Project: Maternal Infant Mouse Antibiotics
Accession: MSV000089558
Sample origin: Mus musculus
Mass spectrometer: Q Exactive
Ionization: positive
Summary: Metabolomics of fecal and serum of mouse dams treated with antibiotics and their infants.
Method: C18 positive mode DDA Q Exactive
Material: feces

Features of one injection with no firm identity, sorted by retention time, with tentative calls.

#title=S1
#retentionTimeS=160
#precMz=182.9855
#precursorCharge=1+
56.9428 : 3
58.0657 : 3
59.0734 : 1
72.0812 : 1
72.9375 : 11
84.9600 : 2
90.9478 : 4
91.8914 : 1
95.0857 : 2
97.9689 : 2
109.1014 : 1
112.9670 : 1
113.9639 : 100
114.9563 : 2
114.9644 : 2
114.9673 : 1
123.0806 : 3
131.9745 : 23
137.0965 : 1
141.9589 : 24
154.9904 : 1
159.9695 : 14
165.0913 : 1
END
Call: Likely inorganic or metal-containing ion. (p = 0.80)

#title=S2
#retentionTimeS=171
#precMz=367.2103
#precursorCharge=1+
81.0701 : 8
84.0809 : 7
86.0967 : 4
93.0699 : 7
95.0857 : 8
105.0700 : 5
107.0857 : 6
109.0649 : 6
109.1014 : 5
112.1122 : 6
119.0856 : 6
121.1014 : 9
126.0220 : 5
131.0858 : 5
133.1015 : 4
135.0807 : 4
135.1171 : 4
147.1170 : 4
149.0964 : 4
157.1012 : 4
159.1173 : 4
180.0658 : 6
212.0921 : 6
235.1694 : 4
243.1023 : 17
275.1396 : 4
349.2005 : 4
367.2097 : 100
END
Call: Losses from the precursor: H2O to 349.2005. Low-mass fragments fit 159.1173 C12H15+, 157.1012 C12H13+, 149.0964 C10H13O+, 147.1170 C11H15+, 135.1171 C10H15+, 135.0807 C9H11O+, 133.1015 C10H13+, 131.0858 C10H11+, 121.1014 C9H13+, 119.0856 C9H11+, 112.1122 C7H14N+, 109.1014 C8H13+, 109.0649 C7H9O+, 107.0857 C8H11+, 105.0700 C8H9+, 95.0857 C7H11+, 93.0699 C7H9+, 86.0967 C5H12N+, 84.0809 C5H10N+, 81.0701 C6H9+. No confident formula. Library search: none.

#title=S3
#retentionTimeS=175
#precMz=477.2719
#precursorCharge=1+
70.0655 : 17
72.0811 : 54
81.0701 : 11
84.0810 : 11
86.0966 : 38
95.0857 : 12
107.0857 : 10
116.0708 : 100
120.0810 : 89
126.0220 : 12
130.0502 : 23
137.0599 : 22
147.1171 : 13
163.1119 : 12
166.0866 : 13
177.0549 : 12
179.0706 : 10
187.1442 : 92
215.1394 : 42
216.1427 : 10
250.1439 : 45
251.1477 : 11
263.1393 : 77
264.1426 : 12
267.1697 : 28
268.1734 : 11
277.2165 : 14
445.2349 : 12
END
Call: Tentative composition C24H37N4O6+. (p = 0.56).
Peak formulas, by exact mass: m/z 70.0655 C4H8N+; m/z 72.0811 C4H10N+; m/z 81.0701 C6H9+; m/z 84.0810 C5H10N+; m/z 86.0966 C5H12N+; m/z 95.0857 C7H11+; m/z 107.0857 C8H11+; m/z 116.0708 C5H10NO2+; m/z 120.0810 C8H10N+; m/z 130.0502 C5H8NO3+; m/z 137.0599 C8H9O2+; m/z 147.1171 C11H15+; m/z 163.1119 C11H15O+; m/z 166.0866 C9H12NO2+; m/z 177.0549 C10H9O3+; m/z 179.0706 C10H11O3+; m/z 187.1442 C9H19N2O2+; m/z 215.1394 C10H19N2O3+; m/z 250.1439 C14H20NO3+; m/z 263.1393 C14H19N2O3+; m/z 277.2165 C18H29O2+

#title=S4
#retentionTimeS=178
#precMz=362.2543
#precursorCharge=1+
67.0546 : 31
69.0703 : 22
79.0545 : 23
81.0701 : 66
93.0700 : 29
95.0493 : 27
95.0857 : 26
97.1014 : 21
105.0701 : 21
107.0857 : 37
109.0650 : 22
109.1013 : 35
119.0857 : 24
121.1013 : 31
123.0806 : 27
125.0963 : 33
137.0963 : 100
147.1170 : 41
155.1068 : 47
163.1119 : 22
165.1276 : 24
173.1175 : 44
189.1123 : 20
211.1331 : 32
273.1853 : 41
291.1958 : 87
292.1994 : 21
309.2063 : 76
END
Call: Tentatively delta14-9-PhytoF, CCC(O)C=CC(O)C1CC(O)C(CCCCCCCC(=O)O)O1 or a related isomer (C18H32O6, [M+NH4]+). (p = 0.59).
Possible structures for C18H32O6 [M+NH4]+ (probability): 13% delta14-10-PhytoF, CCC(O)C=CC1OC(C(O)CCCCCCCC(=O)O)CC1O; 9% delta14-9-PhytoF, CCC(O)C=CC(O)C1CC(O)C(CCCCCCCC(=O)O)O1; 4% delta10-13-PhytoF, CCC1OC(C(O)C=CC(O)CCCCCCCC(=O)O)CC1O; 4% FA 18:2+4O, CCC(O)C1CC(O)C(C=CC(O)CCCCCCCC(=O)O)O1; 70% something else
Peak formulas, by exact mass: m/z 67.0546 C5H7+; m/z 69.0703 C5H9+; m/z 79.0545 C6H7+; m/z 81.0701 C6H9+; m/z 93.0700 C7H9+; m/z 95.0493 C6H7O+; m/z 95.0857 C7H11+; m/z 97.1014 C7H13+; m/z 105.0701 C8H9+; m/z 107.0857 C8H11+; m/z 109.0650 C7H9O+; m/z 109.1013 C8H13+; m/z 119.0857 C9H11+; m/z 121.1013 C9H13+; m/z 123.0806 C8H11O+; m/z 125.0963 C8H13O+; m/z 137.0963 C9H13O+; m/z 147.1170 C11H15+; m/z 155.1068 C9H15O2+; m/z 163.1119 C11H15O+; m/z 165.1276 C11H17O+; m/z 173.1175 C9H17O3+; m/z 189.1123 C9H17O4+; m/z 273.1853 C18H25O2+ (H11NO4 lost); m/z 291.1958 C18H27O3+ (H9NO3 lost); m/z 309.2063 C18H29O4+ (2 H2O + NH3 lost)

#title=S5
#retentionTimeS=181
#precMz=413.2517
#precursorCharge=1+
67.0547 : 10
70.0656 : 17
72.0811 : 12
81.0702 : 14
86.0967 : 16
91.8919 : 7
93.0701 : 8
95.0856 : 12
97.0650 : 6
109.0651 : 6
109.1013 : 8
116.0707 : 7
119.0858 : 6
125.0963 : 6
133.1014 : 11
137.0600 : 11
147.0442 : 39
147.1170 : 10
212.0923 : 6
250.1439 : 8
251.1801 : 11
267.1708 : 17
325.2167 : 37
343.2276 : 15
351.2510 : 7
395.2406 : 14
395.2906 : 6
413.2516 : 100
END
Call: Losses from the precursor: H2O to 395.2406. Low-mass fragments fit 147.1170 C11H15+, 137.0600 C8H9O2+, 133.1014 C10H13+, 125.0963 C8H13O+, 119.0858 C9H11+, 116.0707 C5H10NO2+, 109.1013 C8H13+, 109.0651 C7H9O+, 97.0650 C6H9O+, 95.0856 C7H11+, 93.0701 C7H9+, 86.0967 C5H12N+, 81.0702 C6H9+, 72.0811 C4H10N+, 70.0656 C4H8N+, 67.0547 C5H7+. No confident formula. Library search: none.

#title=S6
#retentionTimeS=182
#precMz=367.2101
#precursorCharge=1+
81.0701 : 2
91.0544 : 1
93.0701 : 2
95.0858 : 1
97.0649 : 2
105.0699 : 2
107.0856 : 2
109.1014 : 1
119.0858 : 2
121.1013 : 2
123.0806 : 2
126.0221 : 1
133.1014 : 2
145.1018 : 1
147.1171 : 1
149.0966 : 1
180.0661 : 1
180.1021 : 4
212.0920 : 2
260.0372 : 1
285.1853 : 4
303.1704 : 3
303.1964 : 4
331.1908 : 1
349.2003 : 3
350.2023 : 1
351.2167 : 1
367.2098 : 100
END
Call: Likely formula C18H32O6 ([M+Na]+, ion C18H32NaO6+). Another ion of the same compound would help confirm this. (p = 0.79).
Peak formulas, by exact mass: m/z 81.0701 C6H9+; m/z 91.0544 C7H7+; m/z 93.0701 C7H9+; m/z 95.0858 C7H11+; m/z 97.0649 C6H9O+; m/z 105.0699 C8H9+; m/z 107.0856 C8H11+; m/z 109.1014 C8H13+; m/z 119.0858 C9H11+; m/z 121.1013 C9H13+; m/z 123.0806 C8H11O+; m/z 133.1014 C10H13+; m/z 145.1018 C11H13+; m/z 147.1171 C11H15+; m/z 149.0966 C10H13O+; m/z 367.2098 C18H32NaO6+ (precursor)

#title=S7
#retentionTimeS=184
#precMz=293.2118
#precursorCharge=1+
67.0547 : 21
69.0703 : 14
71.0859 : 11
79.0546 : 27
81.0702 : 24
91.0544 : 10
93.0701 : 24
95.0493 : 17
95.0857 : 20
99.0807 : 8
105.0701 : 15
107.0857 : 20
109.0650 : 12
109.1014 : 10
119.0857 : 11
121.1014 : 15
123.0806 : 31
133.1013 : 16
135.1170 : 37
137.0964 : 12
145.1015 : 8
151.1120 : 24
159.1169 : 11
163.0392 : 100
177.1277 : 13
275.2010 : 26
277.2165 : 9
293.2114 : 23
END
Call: Composition C18H29O3+; not identified further. (p = 1.00).
Peak formulas, by exact mass: m/z 67.0547 C5H7+; m/z 69.0703 C5H9+; m/z 71.0859 C5H11+; m/z 79.0546 C6H7+; m/z 81.0702 C6H9+; m/z 91.0544 C7H7+; m/z 93.0701 C7H9+; m/z 95.0493 C6H7O+; m/z 95.0857 C7H11+; m/z 99.0807 C6H11O+; m/z 105.0701 C8H9+; m/z 107.0857 C8H11+; m/z 109.0650 C7H9O+; m/z 109.1014 C8H13+; m/z 119.0857 C9H11+; m/z 121.1014 C9H13+; m/z 123.0806 C8H11O+; m/z 133.1013 C10H13+; m/z 135.1170 C10H15+; m/z 137.0964 C9H13O+; m/z 145.1015 C11H13+; m/z 151.1120 C10H15O+; m/z 159.1169 C12H15+; m/z 177.1277 C12H17O+; m/z 275.2010 C18H27O2+ (H2O lost); m/z 293.2114 C18H29O3+ (precursor)

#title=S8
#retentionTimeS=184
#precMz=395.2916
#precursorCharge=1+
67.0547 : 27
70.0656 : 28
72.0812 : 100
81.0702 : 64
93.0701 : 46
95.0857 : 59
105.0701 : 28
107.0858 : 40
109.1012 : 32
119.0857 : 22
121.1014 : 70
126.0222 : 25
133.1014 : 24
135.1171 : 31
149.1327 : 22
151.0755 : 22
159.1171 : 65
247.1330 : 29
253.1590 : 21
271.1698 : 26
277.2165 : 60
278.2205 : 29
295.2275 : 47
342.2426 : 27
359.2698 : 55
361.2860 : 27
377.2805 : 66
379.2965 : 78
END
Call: Tentative composition C22H39N2O4+. This scan alone may not settle the call. (p = 0.76).
Peak formulas, by exact mass: m/z 67.0547 C5H7+; m/z 70.0656 C4H8N+; m/z 72.0812 C4H10N+; m/z 81.0702 C6H9+; m/z 93.0701 C7H9+; m/z 95.0857 C7H11+; m/z 105.0701 C8H9+; m/z 107.0858 C8H11+; m/z 109.1012 C8H13+; m/z 119.0857 C9H11+; m/z 121.1014 C9H13+; m/z 133.1014 C10H13+; m/z 135.1171 C10H15+; m/z 149.1327 C11H17+; m/z 151.0755 C9H11O2+; m/z 159.1171 C12H15+; m/z 277.2165 C18H29O2+; m/z 295.2275 C18H31O3+; m/z 342.2426 C22H32NO2+ (2 H2O + NH3 lost); m/z 359.2698 C22H35N2O2+ (2 H2O lost); m/z 377.2805 C22H37N2O3+ (H2O lost)

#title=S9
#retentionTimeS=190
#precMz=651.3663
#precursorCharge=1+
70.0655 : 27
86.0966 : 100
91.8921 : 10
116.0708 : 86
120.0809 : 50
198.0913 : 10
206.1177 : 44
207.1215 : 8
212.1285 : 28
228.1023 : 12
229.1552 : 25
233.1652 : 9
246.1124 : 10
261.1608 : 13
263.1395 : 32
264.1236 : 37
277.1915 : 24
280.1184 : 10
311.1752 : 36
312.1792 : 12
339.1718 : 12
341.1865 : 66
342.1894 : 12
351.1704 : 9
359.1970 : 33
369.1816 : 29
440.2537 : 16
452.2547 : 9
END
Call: Low-mass fragments fit 120.0809 C8H10N+, 116.0708 C5H10NO2+, 86.0966 C5H12N+, 70.0655 C4H8N+. No confident formula. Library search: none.

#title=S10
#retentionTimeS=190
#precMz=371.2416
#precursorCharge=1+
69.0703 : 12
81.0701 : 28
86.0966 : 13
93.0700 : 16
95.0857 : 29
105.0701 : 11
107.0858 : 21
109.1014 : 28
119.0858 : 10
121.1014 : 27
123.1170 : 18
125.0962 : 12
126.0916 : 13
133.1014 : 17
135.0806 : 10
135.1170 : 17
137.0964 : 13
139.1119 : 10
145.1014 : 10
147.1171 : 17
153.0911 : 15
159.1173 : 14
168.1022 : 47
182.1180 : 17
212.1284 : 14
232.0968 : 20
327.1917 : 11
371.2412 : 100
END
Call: Low-mass fragments fit 168.1022 C9H14NO2+, 159.1173 C12H15+, 147.1171 C11H15+, 145.1014 C11H13+, 139.1119 C9H15O+, 137.0964 C9H13O+, 135.1170 C10H15+, 135.0806 C9H11O+, 133.1014 C10H13+, 126.0916 C7H12NO+, 125.0962 C8H13O+, 123.1170 C9H15+, 121.1014 C9H13+, 119.0858 C9H11+, 109.1014 C8H13+, 107.0858 C8H11+, 105.0701 C8H9+, 95.0857 C7H11+, 93.0700 C7H9+, 86.0966 C5H12N+, 81.0701 C6H9+, 69.0703 C5H9+. No confident formula. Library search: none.

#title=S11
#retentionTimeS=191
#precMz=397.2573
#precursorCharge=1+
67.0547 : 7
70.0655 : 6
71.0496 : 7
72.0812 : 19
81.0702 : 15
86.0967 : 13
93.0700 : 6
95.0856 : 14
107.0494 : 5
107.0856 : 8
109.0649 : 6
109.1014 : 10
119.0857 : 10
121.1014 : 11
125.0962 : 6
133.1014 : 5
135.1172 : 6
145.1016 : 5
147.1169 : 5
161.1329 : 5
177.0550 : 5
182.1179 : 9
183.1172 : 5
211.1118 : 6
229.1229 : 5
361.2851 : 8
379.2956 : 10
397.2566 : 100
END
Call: Low-mass fragments fit 161.1329 C12H17+, 147.1169 C11H15+, 145.1016 C11H13+, 135.1172 C10H15+, 133.1014 C10H13+, 125.0962 C8H13O+, 121.1014 C9H13+, 119.0857 C9H11+, 109.1014 C8H13+, 109.0649 C7H9O+, 107.0856 C8H11+, 107.0494 C7H7O+, 95.0856 C7H11+, 93.0700 C7H9+, 86.0967 C5H12N+, 81.0702 C6H9+, 72.0812 C4H10N+, 71.0496 C4H7O+, 70.0655 C4H8N+, 67.0547 C5H7+. No confident formula. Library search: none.

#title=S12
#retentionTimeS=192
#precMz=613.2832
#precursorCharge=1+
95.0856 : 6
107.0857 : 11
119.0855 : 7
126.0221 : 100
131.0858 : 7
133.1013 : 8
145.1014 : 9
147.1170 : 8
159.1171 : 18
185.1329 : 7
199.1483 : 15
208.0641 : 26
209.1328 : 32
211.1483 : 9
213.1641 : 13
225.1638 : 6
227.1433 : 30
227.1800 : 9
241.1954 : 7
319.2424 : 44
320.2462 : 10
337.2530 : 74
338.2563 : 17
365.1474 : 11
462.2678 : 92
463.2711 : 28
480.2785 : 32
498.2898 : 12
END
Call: Tentatively 3-Sulfocholyltaurine, CC(CCC(=O)NCCS(=O)(=O)O)C1CCC2C3C(O)CC4CC(OS(=O)(=O)O)CCC4(C)C3CC(O)C12C or a related isomer (C26H45NO10S2, [M+NH4]+). Likely class: Steroids and steroid derivatives. (p = 0.52).
Possible structures for C26H45NO10S2 [M+NH4]+ (probability): 36% 3-Sulfocholyltaurine, CC(CCC(=O)NCCS(=O)(=O)O)C1CCC2C3C(O)CC4CC(OS(=O)(=O)O)CCC4(C)C3CC(O)C12C; 10% CC(CCC(=O)NCCS(=O)(=O)O)C1CCC2C3C(OS(=O)(=O)O)CC4CC(O)CCC4(C)C3CC(O)C12C; 54% something else
Peak formulas, by exact mass: m/z 95.0856 C7H11+; m/z 107.0857 C8H11+; m/z 119.0855 C9H11+; m/z 126.0221 C2H8NO3S+; m/z 131.0858 C10H11+; m/z 133.1013 C10H13+; m/z 145.1014 C11H13+; m/z 147.1170 C11H15+; m/z 159.1171 C12H15+; m/z 185.1329 C14H17+; m/z 199.1483 C15H19+; m/z 208.0641 C7H14NO4S+; m/z 211.1483 C16H19+; m/z 213.1641 C16H21+; m/z 225.1638 C17H21+; m/z 227.1433 C16H19O+; m/z 227.1800 C17H23+; m/z 241.1954 C18H25+

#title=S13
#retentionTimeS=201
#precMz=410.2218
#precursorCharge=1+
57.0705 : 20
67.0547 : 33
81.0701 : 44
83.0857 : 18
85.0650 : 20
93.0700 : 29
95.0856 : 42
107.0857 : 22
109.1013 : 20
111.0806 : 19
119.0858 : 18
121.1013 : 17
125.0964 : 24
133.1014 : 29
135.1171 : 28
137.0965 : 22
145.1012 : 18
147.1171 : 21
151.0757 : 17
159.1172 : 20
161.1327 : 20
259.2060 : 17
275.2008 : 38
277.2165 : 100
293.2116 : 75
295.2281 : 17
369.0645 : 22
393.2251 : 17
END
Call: Tentative composition C18H36NO7S+. This scan alone may not settle the call. (p = 0.79).
Peak formulas, by exact mass: m/z 57.0705 C4H9+; m/z 67.0547 C5H7+; m/z 81.0701 C6H9+; m/z 83.0857 C6H11+; m/z 85.0650 C5H9O+; m/z 93.0700 C7H9+; m/z 95.0856 C7H11+; m/z 107.0857 C8H11+; m/z 109.1013 C8H13+; m/z 111.0806 C7H11O+; m/z 119.0858 C9H11+; m/z 121.1013 C9H13+; m/z 125.0964 C8H13O+; m/z 133.1014 C10H13+; m/z 135.1171 C10H15+; m/z 137.0965 C9H13O+; m/z 145.1012 C11H13+; m/z 147.1171 C11H15+; m/z 151.0757 C9H11O2+; m/z 159.1172 C12H15+; m/z 161.1327 C12H17+

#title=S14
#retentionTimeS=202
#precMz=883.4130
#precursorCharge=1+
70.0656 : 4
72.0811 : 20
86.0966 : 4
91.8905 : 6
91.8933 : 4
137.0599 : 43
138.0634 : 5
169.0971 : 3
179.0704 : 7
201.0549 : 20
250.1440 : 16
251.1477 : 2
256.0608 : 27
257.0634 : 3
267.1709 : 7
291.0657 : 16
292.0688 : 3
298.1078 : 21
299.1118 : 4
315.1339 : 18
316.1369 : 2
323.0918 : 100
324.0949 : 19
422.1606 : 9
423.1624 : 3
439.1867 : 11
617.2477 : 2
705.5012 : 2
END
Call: Low-mass fragments fit 137.0599 C8H9O2+, 72.0811 C4H10N+. No confident formula. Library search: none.

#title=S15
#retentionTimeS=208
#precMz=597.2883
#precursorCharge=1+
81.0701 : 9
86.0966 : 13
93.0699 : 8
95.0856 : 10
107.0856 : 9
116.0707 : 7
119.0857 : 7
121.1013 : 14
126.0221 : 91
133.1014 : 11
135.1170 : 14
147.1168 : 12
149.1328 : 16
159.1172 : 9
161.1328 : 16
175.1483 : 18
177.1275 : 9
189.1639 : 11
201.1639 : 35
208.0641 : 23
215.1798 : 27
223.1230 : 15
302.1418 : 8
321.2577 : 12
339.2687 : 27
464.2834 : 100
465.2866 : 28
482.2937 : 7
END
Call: Composition C26H49N2O9S2+; not identified further. Likely class: Steroids and steroid derivatives. (p = 0.99).
Peak formulas, by exact mass: m/z 81.0701 C6H9+; m/z 86.0966 C5H12N+; m/z 93.0699 C7H9+; m/z 95.0856 C7H11+; m/z 107.0856 C8H11+; m/z 116.0707 C5H10NO2+; m/z 119.0857 C9H11+; m/z 121.1013 C9H13+; m/z 126.0221 C2H8NO3S+; m/z 133.1014 C10H13+; m/z 135.1170 C10H15+; m/z 147.1168 C11H15+; m/z 149.1328 C11H17+; m/z 159.1172 C12H15+; m/z 161.1328 C12H17+; m/z 175.1483 C13H19+; m/z 177.1275 C12H17O+; m/z 189.1639 C14H21+; m/z 201.1639 C15H21+; m/z 208.0641 C7H14NO4S+; m/z 215.1798 C16H23+; m/z 223.1230 C15H15N2+; m/z 339.2687 C24H35O+

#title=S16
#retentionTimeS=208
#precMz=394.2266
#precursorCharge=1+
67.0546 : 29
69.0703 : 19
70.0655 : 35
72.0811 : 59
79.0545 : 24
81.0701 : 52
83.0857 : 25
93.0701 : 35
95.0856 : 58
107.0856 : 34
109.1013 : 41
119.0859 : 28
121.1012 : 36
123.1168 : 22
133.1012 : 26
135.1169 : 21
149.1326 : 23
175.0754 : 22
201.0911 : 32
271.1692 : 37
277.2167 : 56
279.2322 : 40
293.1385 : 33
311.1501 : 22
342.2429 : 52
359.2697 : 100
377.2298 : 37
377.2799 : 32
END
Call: Composition C18H36NO6S+; not identified further. This scan alone may not settle the call. (p = 0.95).
Peak formulas, by exact mass: m/z 67.0546 C5H7+; m/z 69.0703 C5H9+; m/z 79.0545 C6H7+; m/z 81.0701 C6H9+; m/z 83.0857 C6H11+; m/z 93.0701 C7H9+; m/z 95.0856 C7H11+; m/z 107.0856 C8H11+; m/z 109.1013 C8H13+; m/z 119.0859 C9H11+; m/z 121.1012 C9H13+; m/z 123.1168 C9H15+; m/z 133.1012 C10H13+; m/z 135.1169 C10H15+; m/z 149.1326 C11H17+; m/z 175.0754 C11H11O2+; m/z 201.0911 C13H13O2+

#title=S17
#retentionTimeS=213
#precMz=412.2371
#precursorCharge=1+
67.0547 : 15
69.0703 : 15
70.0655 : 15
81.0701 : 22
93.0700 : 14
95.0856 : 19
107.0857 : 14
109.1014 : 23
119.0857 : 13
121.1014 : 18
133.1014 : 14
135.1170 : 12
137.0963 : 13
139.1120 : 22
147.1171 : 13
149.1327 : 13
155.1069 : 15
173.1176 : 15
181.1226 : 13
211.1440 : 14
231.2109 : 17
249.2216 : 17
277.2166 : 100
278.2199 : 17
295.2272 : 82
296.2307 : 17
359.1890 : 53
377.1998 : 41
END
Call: Likely formula C18H34O7S ([M+NH4]+, ion C18H38NO7S+). (p = 0.88).
Peak formulas, by exact mass: m/z 67.0547 C5H7+; m/z 69.0703 C5H9+; m/z 81.0701 C6H9+; m/z 93.0700 C7H9+; m/z 95.0856 C7H11+; m/z 107.0857 C8H11+; m/z 109.1014 C8H13+; m/z 119.0857 C9H11+; m/z 121.1014 C9H13+; m/z 133.1014 C10H13+; m/z 135.1170 C10H15+; m/z 137.0963 C9H13O+; m/z 139.1120 C9H15O+; m/z 147.1171 C11H15+; m/z 149.1327 C11H17+; m/z 155.1069 C9H15O2+; m/z 173.1176 C9H17O3+; m/z 181.1226 C11H17O2+; m/z 231.2109 C17H27+; m/z 249.2216 C17H29O+; m/z 359.1890 C18H31O5S+ (2 H2O + NH3 lost); m/z 377.1998 C18H33O6S+ (H2O + NH3 lost)

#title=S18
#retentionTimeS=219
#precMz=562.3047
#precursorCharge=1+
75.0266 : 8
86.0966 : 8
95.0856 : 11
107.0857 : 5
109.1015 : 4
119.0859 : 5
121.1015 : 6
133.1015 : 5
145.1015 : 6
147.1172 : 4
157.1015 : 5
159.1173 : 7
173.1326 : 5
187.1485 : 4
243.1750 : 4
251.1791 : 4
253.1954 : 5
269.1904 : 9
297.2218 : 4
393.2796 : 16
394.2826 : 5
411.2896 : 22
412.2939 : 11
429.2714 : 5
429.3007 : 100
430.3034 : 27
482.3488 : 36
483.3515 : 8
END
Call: Tentative composition C27H48NO9S+.

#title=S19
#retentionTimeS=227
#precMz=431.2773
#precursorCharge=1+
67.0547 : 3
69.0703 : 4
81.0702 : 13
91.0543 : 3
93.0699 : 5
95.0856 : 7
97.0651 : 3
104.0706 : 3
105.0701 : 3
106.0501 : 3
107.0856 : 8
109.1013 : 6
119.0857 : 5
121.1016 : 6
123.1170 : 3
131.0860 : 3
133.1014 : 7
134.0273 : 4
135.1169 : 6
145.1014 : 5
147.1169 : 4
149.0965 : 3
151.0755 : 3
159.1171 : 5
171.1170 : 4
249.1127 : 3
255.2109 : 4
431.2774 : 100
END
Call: Tentative composition C24H40NaO5+. (p = 0.55).
Peak formulas, by exact mass: m/z 67.0547 C5H7+; m/z 69.0703 C5H9+; m/z 81.0702 C6H9+; m/z 91.0543 C7H7+; m/z 93.0699 C7H9+; m/z 95.0856 C7H11+; m/z 97.0651 C6H9O+; m/z 105.0701 C8H9+; m/z 107.0856 C8H11+; m/z 109.1013 C8H13+; m/z 119.0857 C9H11+; m/z 121.1016 C9H13+; m/z 123.1170 C9H15+; m/z 131.0860 C10H11+; m/z 133.1014 C10H13+; m/z 135.1169 C10H15+; m/z 145.1014 C11H13+; m/z 147.1169 C11H15+; m/z 149.0965 C10H13O+; m/z 151.0755 C9H11O2+; m/z 159.1171 C12H15+; m/z 171.1170 C13H15+; m/z 249.1127 C14H17O4+; m/z 255.2109 C19H27+; m/z 431.2774 C24H40NaO5+ (precursor)
